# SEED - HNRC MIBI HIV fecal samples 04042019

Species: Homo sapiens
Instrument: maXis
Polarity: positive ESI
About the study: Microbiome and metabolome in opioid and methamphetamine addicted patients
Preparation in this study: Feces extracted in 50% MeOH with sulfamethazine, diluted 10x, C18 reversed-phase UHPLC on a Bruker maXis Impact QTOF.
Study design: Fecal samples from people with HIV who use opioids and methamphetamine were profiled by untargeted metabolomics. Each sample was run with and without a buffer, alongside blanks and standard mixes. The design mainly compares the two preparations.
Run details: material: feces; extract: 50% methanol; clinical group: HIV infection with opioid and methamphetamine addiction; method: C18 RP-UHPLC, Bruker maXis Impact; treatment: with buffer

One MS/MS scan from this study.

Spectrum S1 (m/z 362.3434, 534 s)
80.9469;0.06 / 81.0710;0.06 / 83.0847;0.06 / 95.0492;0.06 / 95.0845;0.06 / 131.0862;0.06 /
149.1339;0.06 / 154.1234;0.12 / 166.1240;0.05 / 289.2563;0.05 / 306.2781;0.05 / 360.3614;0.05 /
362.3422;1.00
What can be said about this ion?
Ion formula C24H44NO+; adduct and structure open. This scan alone may not settle the call. (p = 0.93).
Peak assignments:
  362.3422 C24H44NO+ (precursor)
  306.2781 C20H36NO+ (loss of C4H8)
  154.1234 C9H16NO+
  131.0862 C10H11+
  95.0845 C7H11+
  95.0492 C6H7O+
  83.0847 C6H11+
